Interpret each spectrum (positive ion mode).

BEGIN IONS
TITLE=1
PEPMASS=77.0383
50.0155 42 C4H2+•
50.0688 3
51.0234 100 C4H3+ loss of C2H2
52.9403 3
53.0026 4
53.0389 18
54.3060 3
70.6194 3
77.0386 7 C6H5+ precursor
END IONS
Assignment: Tentative composition C6H5+. (p = 0.67). Eluted at 804 s.
Structure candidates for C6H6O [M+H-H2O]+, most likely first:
  Phenol, Oc1ccccc1 (0.39)
  something else (0.61)

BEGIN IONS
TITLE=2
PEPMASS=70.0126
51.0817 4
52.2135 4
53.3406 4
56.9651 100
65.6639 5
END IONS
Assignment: Likely inorganic or metal-containing ion. This scan alone may not settle the call. (p = 0.78). Eluted at 802 s.

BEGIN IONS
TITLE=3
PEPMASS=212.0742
50.0156 26 C4H2+•
51.0234 50 C4H3+
53.0026 7 C3HO+
53.0390 22 C4H5+
55.0546 3
57.0702 3
65.0388 20 C5H5+
66.0466 10
70.0652 9 C4H8N+
91.0543 7 C7H7+
92.0495 18 C6H6N+
93.0574 23 C6H7N+•
95.0493 25 C6H7O+
105.0447 4
107.0855 3
120.0808 100 C8H10N+ loss of C2H4O2S
121.0841 6
135.1039 2
141.0004 16 C6H5O2S+ loss of C4H9N
168.0805 2
169.0894 3
170.0961 8
212.0736 8 C10H14NO2S+ precursor
END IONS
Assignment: [M+H]+ of C10H13NO2S; best candidate, uncertain: 1-(benzenesulfonyl)pyrrolidine, O=S(=O)(c1ccccc1)N1CCCC1. The call may need more than this one scan. (p = 0.51). Eluted at 801 s.
Structure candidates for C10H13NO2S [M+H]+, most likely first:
  1-(benzenesulfonyl)pyrrolidine, O=S(=O)(c1ccccc1)N1CCCC1 (0.51)
  something else (0.49)

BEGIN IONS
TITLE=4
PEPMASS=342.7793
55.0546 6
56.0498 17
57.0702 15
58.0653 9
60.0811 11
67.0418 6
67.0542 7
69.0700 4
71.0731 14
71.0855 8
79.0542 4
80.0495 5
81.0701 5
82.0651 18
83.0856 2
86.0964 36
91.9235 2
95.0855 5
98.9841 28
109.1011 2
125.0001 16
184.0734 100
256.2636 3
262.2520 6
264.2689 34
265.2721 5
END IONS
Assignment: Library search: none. No confident formula. Low-mass fragments fit 86.0964 C5H12N+, 82.0651 C5H8N+, 81.0701 C6H9+, 80.0495 C5H6N+, 71.0855 C5H11+, 67.0542 C5H7+, 60.0811 C3H10N+, 58.0653 C3H8N+, 57.0702 C4H9+, 56.0498 C3H6N+, 55.0546 C4H7+. Eluted at 801 s.

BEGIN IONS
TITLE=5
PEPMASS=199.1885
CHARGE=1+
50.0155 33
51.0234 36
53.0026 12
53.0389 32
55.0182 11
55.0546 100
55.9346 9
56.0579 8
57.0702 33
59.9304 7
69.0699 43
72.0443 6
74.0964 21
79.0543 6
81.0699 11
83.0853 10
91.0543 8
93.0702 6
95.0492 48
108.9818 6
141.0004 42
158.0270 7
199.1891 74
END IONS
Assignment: Likely formula C12H23NO ([M+H]+, ion C12H24NO+). The selected precursor is its M+1 isotope peak. (p = 0.92). Eluted at 803 s.

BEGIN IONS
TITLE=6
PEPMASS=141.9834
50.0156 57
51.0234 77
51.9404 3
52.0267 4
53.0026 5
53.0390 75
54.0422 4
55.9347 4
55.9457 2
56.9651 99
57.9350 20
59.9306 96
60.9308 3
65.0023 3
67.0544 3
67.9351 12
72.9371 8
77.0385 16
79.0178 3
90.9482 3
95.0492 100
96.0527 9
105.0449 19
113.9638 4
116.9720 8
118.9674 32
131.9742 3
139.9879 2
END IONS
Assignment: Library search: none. No confident formula. Eluted at 799 s.

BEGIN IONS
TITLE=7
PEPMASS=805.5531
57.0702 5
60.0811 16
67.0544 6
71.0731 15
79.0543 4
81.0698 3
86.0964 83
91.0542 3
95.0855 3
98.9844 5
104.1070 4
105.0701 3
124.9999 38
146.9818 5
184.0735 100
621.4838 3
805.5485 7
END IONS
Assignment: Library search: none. No confident formula. Low-mass fragments fit 86.0964 C5H12N+, 67.0544 C5H7+, 60.0811 C3H10N+, 57.0702 C4H9+. Eluted at 803 s.

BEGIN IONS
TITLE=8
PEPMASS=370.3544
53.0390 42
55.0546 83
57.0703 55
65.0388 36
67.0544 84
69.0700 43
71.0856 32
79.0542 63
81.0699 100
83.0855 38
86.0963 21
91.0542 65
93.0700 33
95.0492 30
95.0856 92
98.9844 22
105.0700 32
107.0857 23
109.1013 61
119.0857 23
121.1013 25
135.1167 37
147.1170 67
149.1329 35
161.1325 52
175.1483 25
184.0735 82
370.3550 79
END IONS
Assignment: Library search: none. No confident formula. Low-mass fragments fit 161.1325 C12H17+, 149.1329 C11H17+, 147.1170 C11H15+, 135.1167 C10H15+, 121.1013 C9H13+, 119.0857 C9H11+, 109.1013 C8H13+, 107.0857 C8H11+, 105.0700 C8H9+, 95.0856 C7H11+, 95.0492 C6H7O+, 93.0700 C7H9+, 91.0542 C7H7+, 86.0963 C5H12N+, 83.0855 C6H11+, 81.0699 C6H9+, 79.0542 C6H7+, 71.0856 C5H11+, 69.0700 C5H9+, 67.0544 C5H7+, 65.0388 C5H5+, 57.0703 C4H9+, 55.0546 C4H7+, 53.0390 C4H5+. Eluted at 798 s.

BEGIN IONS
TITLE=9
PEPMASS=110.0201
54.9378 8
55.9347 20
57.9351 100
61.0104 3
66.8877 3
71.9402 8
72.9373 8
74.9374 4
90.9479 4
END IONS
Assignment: Likely inorganic or metal-containing ion. (p = 0.80). Eluted at 799 s.

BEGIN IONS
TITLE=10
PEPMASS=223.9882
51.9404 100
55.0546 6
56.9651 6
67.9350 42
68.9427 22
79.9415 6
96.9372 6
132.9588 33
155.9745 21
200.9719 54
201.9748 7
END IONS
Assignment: Likely inorganic or metal-containing ion. (p = 0.80). Eluted at 804 s.

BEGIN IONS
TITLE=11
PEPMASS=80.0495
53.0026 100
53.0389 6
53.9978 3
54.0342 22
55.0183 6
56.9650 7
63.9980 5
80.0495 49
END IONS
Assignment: Ion formula C5H6N+; adduct and structure open. This scan alone may not settle the call. Some main peaks are unassigned, so the spectrum may be mixed. Eluted at 805 s.

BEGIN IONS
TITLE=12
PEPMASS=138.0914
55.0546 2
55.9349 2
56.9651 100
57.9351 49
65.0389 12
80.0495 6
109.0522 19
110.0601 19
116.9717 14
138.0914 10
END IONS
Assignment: Ion formula C8H12NO+; adduct and structure open. Some main peaks are unassigned, so the spectrum may be mixed. Eluted at 804 s.

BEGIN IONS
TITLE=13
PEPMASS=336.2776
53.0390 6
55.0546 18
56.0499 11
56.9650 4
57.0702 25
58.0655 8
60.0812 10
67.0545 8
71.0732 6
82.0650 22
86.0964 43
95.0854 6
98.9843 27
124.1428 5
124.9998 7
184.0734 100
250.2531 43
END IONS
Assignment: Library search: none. No confident formula. Low-mass fragments fit 95.0854 C7H11+, 86.0964 C5H12N+, 82.0650 C5H8N+, 67.0545 C5H7+, 60.0812 C3H10N+, 58.0655 C3H8N+, 57.0702 C4H9+, 56.0499 C3H6N+, 55.0546 C4H7+, 53.0390 C4H5+. Eluted at 801 s.

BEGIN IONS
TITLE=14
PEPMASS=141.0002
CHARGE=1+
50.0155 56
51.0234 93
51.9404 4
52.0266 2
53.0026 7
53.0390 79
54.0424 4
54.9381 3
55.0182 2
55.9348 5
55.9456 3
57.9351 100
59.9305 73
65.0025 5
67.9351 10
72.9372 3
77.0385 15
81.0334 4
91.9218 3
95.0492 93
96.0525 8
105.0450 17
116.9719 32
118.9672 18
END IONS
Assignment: Ion formula C6H5O2S+; adduct and structure open. Some main peaks are unassigned, so the spectrum may be mixed. Eluted at 798 s.

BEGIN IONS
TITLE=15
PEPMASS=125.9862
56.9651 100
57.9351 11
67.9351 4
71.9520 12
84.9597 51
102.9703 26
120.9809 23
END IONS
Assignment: Likely inorganic or metal-containing ion. (p = 0.80). Eluted at 801 s.

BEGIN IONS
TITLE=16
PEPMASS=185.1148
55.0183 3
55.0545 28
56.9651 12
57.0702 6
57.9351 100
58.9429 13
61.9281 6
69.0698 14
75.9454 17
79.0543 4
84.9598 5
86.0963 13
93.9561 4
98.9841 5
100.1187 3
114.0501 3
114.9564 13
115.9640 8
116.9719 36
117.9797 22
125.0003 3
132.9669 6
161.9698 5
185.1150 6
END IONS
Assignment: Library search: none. No confident formula. Low-mass fragments fit 57.0702 C4H9+. Eluted at 802 s.

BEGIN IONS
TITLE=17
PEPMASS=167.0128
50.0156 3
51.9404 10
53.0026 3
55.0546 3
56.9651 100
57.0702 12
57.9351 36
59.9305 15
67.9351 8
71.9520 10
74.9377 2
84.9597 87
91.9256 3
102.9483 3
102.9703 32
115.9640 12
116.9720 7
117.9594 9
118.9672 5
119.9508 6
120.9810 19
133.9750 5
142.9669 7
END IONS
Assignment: Likely inorganic or metal-containing ion. (p = 0.80). Eluted at 800 s.

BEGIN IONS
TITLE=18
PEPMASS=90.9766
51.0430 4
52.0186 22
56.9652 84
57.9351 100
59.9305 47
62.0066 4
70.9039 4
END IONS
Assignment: Likely inorganic or metal-containing ion. (p = 0.80). Eluted at 804 s.

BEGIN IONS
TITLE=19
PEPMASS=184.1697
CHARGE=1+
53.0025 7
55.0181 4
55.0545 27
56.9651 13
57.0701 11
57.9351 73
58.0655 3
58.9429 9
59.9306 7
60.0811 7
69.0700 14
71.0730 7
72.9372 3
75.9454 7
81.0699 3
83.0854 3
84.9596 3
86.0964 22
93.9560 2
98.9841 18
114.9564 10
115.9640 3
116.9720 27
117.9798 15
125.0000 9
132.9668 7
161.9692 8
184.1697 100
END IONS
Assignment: Tentative composition C11H22NO+. Eluted at 802 s.

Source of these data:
Organism: Homo sapiens
Mass spectrometer: Q Exactive
Material: plasma
Clinical group: first episode psychosis
Data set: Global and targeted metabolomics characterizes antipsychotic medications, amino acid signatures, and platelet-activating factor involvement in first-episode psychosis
